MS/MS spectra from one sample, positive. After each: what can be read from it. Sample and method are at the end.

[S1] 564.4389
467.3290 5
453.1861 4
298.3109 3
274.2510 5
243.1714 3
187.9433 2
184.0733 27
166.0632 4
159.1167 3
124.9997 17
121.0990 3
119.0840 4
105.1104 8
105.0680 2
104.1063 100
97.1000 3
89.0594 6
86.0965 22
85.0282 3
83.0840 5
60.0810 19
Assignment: Likely formula C30H62NO6P ([M+H]+, ion C30H63NO6P+). Likely class: Glycerophospholipids. Confidence 0.91. Observed at 6.7 min.
Peaks:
60.0810 C3H10N+
86.0965 C5H12N+
104.1063 C5H14NO+
124.9997 C2H6O4P+

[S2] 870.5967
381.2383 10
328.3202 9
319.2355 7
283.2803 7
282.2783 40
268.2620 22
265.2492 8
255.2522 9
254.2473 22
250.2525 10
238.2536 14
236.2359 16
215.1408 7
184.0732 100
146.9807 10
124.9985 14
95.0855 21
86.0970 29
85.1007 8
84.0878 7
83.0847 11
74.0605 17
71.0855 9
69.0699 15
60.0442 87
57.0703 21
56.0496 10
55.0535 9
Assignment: By mass alone: 95.0855 C7H11+, 86.0970 C5H12N+, 85.1007 C6H13+, 83.0847 C6H11+, 74.0605 C3H8NO+, 71.0855 C5H11+, 69.0699 C5H9+, 60.0442 C2H6NO+, 57.0703 C4H9+, 56.0496 C3H6N+, 55.0535 C4H7+. Observed at 6.8 min.

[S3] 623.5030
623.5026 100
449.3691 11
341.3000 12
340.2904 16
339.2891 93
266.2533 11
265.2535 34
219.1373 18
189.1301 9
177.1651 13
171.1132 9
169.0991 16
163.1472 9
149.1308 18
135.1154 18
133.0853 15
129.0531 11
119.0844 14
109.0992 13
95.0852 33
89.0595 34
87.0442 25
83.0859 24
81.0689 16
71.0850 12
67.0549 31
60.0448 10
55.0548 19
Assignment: By mass alone: 163.1472 C12H19+, 95.0852 C7H11+, 89.0595 C4H9O2+, 87.0442 C4H7O2+, 83.0859 C6H11+, 71.0850 C5H11+, 67.0549 C5H7+, 60.0448 C2H6NO+, 55.0548 C4H7+. Observed at 6.8 min.

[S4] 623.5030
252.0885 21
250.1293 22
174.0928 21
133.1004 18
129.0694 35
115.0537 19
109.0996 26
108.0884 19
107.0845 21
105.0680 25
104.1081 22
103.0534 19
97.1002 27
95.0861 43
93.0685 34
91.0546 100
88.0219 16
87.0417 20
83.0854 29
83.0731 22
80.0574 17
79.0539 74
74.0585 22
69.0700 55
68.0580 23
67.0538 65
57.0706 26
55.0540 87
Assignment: By mass alone: 133.1004 C10H13+, 129.0694 C10H9+, 115.0537 C9H7+, 103.0534 C8H7+, 97.1002 C7H13+, 95.0861 C7H11+, 91.0546 C7H7+, 83.0854 C6H11+, 79.0539 C6H7+, 69.0700 C5H9+, 67.0538 C5H7+, 57.0706 C4H9+, 55.0540 C4H7+. Observed at 6.8 min.

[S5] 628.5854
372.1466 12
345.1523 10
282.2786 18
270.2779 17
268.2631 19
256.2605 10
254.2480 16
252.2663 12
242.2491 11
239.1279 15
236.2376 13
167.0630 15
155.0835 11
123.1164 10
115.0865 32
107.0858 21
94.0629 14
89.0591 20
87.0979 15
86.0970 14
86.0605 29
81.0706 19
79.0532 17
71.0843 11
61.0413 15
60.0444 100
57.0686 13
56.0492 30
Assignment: By mass alone: 123.1164 C9H15+, 115.0865 C5H11N2O+, 107.0858 C8H11+, 89.0591 C4H9O2+, 86.0970 C5H12N+, 86.0605 C4H8NO+, 81.0706 C6H9+, 60.0444 C2H6NO+, 56.0492 C3H6N+. Observed at 6.8 min.

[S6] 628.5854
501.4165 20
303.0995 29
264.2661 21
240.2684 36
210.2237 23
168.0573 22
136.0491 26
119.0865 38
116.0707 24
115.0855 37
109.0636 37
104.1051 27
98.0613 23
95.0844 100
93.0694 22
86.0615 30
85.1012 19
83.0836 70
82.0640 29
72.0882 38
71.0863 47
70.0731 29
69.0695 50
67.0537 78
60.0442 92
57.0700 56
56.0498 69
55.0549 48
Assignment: Tentative composition C38H78NO5+. Observed at 6.8 min.

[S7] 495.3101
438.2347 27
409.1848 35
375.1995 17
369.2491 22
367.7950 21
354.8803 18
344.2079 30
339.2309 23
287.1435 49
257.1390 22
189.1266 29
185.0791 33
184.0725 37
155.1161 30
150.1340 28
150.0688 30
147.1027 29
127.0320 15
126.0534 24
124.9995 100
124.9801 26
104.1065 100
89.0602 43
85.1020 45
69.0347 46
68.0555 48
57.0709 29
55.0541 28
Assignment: By mass alone: 104.1065 C5H14NO+, 89.0602 C4H9O2+, 85.1020 C6H13+, 55.0541 C4H7+. Observed at 6.8 min.

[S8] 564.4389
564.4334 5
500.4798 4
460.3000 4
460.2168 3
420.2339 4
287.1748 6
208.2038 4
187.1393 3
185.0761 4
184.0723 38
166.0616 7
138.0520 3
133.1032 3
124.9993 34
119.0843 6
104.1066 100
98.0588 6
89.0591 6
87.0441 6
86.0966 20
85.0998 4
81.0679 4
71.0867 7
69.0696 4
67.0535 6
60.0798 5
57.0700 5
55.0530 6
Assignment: Likely formula C30H62NO6P ([M+H]+, ion C30H63NO6P+). Likely class: Glycerophospholipids. Confidence 0.88. Observed at 6.8 min.
Peaks:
57.0700 C4H9+
60.0798 C3H10N+
67.0535 C5H7+
86.0966 C5H12N+
87.0441 C4H7O2+
104.1066 C5H14NO+
124.9993 C2H6O4P+
564.4334 C30H63NO6P+ (precursor)

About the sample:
Organism or sample type: Tunicata
MS platform: 6545 Q-TOF LC/MS
Preparation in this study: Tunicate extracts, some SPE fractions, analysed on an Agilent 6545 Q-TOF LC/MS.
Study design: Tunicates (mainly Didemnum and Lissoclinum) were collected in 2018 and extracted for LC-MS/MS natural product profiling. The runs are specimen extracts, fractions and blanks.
Material: tunicate
Method: Agilent 6545 Q-TOF LC/MS
Project: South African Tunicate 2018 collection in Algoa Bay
